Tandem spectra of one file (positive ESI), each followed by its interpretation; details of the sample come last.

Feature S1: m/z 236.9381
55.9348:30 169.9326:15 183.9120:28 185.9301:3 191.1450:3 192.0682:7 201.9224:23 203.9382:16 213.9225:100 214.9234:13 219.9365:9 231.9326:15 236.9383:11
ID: Reads as inorganic or metal-containing ion. Retention time: 4.1 min.

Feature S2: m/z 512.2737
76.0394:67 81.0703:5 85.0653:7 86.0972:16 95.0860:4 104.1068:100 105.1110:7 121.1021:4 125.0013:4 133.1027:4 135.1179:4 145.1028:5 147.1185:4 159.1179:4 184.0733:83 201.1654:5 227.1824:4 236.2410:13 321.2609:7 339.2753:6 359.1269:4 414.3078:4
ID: Small ions: 104.1068 C5H14NO+, 86.0972 C5H12N+, 85.0653 C5H9O+, 76.0394 C2H6NO2+. Often a marker: 104.1068 (choline); isomers are possible. Retention time: 4.2 min.

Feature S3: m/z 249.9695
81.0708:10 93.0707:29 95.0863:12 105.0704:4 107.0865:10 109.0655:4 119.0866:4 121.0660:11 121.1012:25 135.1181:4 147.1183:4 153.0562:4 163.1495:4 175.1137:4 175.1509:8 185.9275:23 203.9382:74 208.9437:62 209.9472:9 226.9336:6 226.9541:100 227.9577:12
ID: Unassigned. Retention time: 4.2 min.

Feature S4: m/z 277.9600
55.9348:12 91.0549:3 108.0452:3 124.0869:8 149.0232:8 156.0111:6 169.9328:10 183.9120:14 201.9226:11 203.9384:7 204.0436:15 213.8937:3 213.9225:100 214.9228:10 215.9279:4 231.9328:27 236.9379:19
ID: Reads as inorganic or metal-containing ion. Retention time: 4.2 min.

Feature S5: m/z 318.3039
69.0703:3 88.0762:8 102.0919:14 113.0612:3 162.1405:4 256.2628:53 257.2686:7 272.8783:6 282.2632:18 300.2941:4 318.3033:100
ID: Small ions: 102.0919 C5H12NO+, 88.0762 C4H10NO+, 69.0703 C5H9+. Retention time: 4.2 min.

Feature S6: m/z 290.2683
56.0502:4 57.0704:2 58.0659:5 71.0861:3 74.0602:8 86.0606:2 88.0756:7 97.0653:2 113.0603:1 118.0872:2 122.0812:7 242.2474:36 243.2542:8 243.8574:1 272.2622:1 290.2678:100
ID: Likely formula C16H35NO3 ([M+H]+, ion C16H36NO3+). Likely class: Organonitrogen compounds. Retention time: 4.2 min.
Peaks:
- 56.0502 = C3H6N+
- 57.0704 = C4H9+
- 58.0659 = C3H8N+
- 71.0861 = C5H11+
- 74.0602 = C3H8NO+
- 86.0606 = C4H8NO+
- 88.0756 = C4H10NO+
- 97.0653 = C6H9O+
- 118.0872 = C5H12NO2+
- 122.0812 = C4H12NO3+
- 242.2474 = C15H32NO+ (loss of CH4O2)
- 290.2678 = C16H36NO3+ precursor
Possible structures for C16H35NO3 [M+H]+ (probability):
- 49% N,N-bis(2-hydroxyethyl)dodecan-1-amine oxide, CCCCCCCCCCCC[N+]([O-])(CCO)CCO
- 51% not listed

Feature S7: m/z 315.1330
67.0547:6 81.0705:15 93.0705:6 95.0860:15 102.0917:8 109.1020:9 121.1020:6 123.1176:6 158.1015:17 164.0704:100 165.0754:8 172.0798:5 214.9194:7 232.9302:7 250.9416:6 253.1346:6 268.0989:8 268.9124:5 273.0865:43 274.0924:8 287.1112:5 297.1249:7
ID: Likely formula C17H18N2O4 ([M+H]+, ion C17H19N2O4+). A better scan would help confirm this. Retention time: 4.2 min.
Peaks:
- 67.0547 = C5H7+
- 81.0705 = C6H9+
- 93.0705 = C7H9+
- 95.0860 = C7H11+
- 102.0917 = C5H12NO+
- 109.1020 = C8H13+
- 121.1020 = C9H13+
- 123.1176 = C9H15+
- 164.0704 = C9H10NO2+
- 253.1346 = C16H17N2O+ (loss of CH2O3)
- 273.0865 = C14H13N2O4+ (loss of C3H6)
- 297.1249 = C17H17N2O3+ (loss of H2O)

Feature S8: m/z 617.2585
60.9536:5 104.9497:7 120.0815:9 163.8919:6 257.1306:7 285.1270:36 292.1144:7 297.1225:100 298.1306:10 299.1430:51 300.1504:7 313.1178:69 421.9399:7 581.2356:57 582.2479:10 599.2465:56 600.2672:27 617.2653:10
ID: Mass differences fit H2O to 599.2465, 2 H2O to 581.2356. Small ions: 120.0815 C8H10N+. Retention time: 4.2 min.

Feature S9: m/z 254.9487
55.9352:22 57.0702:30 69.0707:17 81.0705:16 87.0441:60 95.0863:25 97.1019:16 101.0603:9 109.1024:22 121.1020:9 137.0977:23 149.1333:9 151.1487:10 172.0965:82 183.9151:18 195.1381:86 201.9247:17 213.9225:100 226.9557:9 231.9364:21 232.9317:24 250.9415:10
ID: Unassigned. Retention time: 4.2 min.

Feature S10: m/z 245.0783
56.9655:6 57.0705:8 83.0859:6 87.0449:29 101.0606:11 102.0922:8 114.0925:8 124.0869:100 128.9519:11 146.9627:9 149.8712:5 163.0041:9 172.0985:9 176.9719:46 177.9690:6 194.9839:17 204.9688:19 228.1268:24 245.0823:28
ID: Composition C12H14NaO4+; not identified further. This ion alone may not settle the call. Retention time: 4.2 min.

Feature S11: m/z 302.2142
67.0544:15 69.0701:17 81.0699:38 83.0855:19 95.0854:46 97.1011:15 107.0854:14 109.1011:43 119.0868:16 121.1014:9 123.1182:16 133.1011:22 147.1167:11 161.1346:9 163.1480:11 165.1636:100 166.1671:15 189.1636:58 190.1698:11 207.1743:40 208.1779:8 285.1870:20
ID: Tentative composition C16H32NO2S+. Retention time: 4.2 min.
Peaks:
- 67.0544 = C5H7+
- 69.0701 = C5H9+
- 81.0699 = C6H9+
- 83.0855 = C6H11+
- 95.0854 = C7H11+
- 97.1011 = C7H13+
- 107.0854 = C8H11+
- 109.1011 = C8H13+
- 121.1014 = C9H13+
- 133.1011 = C10H13+
- 147.1167 = C11H15+
- 161.1346 = C9H21S+
- 163.1480 = C12H19+
- 165.1636 = C12H21+
- 189.1636 = C14H21+
- 207.1743 = C14H23O+ (loss of C2H9NOS)
- 285.1870 = C16H29O2S+ (loss of NH3)

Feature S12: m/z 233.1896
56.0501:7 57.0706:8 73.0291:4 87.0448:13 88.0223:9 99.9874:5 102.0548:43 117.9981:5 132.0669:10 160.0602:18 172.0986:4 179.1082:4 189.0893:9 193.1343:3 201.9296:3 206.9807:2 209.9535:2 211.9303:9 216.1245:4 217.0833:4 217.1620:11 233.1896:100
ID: Small ions: 57.0706 C4H9+. Retention time: 4.3 min.

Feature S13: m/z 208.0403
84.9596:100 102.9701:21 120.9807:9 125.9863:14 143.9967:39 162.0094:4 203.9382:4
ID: Probably not a sample metabolite as such: calcium adduct ion, CaC7H10N3O2+. Retention time: 4.3 min.

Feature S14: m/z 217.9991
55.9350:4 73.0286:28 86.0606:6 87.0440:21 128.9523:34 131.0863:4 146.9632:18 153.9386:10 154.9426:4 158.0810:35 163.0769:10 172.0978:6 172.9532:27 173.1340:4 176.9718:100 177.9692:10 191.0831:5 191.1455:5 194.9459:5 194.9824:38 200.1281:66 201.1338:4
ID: Reads as inorganic or metal-containing ion. Retention time: 4.3 min.

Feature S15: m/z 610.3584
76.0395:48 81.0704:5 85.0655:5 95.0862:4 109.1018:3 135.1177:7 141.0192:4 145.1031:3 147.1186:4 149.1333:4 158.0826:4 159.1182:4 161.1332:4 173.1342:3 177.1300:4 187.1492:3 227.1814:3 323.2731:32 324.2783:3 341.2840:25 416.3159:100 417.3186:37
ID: [M+H]+ of C32H51NO10; a weak lead is CC(CCC(=O)NCC(=O)O)C1CCC2C3CCC4CC(OC5OC(C(=O)O)C(O)C(O)C5O)CCC4(C)C3CCC12C or something close to it. Likely class: Steroids and steroid derivatives. Retention time: 4.3 min.
Peaks:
- 76.0395 = C2H6NO2+
- 81.0704 = C6H9+
- 85.0655 = C5H9O+
- 95.0862 = C7H11+
- 135.1177 = C10H15+
- 323.2731 = C24H35+
- 341.2840 = C24H37O+
- 416.3159 = C26H42NO3+
Possible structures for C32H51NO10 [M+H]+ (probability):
- 33% CC(CCC(=O)NCC(=O)O)C1CCC2C3CCC4CC(OC5OC(C(=O)O)C(O)C(O)C5O)CCC4(C)C3CCC12C
- 4% CC(CCC(=O)NCC(=O)O)C1CCC2C3CCC4CC(OC(=O)C(O)C(O)C(O)C(O)C=O)CCC4(C)C3CCC12C (in silico)
- 63% not listed

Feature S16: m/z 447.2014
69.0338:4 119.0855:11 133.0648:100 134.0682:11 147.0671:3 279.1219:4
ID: Likely formula C24H30O8 ([M+H]+, ion C24H31O8+). Likely class: Benzene and substituted derivatives. Retention time: 4.3 min.
Peaks:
- 119.0855 = C9H11+
- 133.0648 = C9H9O+

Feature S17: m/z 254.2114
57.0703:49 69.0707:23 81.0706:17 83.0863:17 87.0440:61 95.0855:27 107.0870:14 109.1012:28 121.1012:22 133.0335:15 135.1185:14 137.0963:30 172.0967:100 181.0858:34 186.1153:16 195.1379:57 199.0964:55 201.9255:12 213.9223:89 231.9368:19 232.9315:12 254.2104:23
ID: Composition C15H28NO2+; not identified further. Retention time: 4.3 min.

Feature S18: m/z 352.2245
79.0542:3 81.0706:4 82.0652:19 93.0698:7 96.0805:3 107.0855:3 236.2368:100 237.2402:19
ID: Composition C16H35NO5P+; not identified further. Retention time: 4.3 min.

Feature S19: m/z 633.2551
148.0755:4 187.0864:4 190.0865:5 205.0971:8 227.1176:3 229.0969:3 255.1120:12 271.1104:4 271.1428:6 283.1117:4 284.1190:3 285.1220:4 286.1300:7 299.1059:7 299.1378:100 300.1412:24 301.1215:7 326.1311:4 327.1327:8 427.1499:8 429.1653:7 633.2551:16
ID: Tentative composition C33H37N4O9+. Retention time: 4.3 min.
Peaks:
- 190.0865 = C11H12NO2+
- 205.0971 = C11H13N2O2+
- 255.1120 = C15H15N2O2+
- 271.1428 = C16H19N2O2+
- 285.1220 = C16H17N2O3+
- 286.1300 = C13H20NO6+
- 299.1059 = C21H15O2+
- 299.1378 = C17H19N2O3+
- 301.1215 = C21H17O2+
- 327.1327 = C18H19N2O4+
- 427.1499 = C22H23N2O7+
- 429.1653 = C22H25N2O7+
- 633.2551 = C33H37N4O9+ precursor

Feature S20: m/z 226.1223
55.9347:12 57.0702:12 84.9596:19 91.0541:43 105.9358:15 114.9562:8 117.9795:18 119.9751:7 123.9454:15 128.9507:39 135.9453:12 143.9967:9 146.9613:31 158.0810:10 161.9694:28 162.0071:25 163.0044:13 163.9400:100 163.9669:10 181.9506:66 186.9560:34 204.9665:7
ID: Tentative composition C15H16NO+. Much of the strong signal is not assigned to this ion. Retention time: 4.3 min.

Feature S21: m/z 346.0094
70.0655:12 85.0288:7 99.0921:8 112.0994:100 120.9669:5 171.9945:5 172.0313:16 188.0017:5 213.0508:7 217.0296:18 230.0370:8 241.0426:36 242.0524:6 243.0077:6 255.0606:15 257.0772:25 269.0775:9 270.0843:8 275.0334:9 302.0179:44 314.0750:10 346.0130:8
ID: Probably not a sample metabolite as such: iron adduct ion, FeC10H14N2O8+. A better scan would help confirm this. Retention time: 4.3 min.

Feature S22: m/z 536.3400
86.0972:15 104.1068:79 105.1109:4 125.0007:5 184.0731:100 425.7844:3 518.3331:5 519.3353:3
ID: Candidate ion formulas, none certain: C30H50NO5S+ (score 0.66, explains 80%). If C30H50NO5S+: fragments: 518.3331 C30H48NO4S+, 104.1068 C5H14NO+, 86.0972 C5H12N+. Retention time: 4.3 min.

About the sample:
Organism: Homo sapiens
Mass spectrometer: Q Exactive
Study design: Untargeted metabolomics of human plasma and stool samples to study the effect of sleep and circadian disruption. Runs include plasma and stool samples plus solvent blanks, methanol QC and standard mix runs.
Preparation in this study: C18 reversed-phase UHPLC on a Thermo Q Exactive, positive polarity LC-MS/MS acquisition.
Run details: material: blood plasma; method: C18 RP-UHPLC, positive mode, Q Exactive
Study: ONR HumanStudy
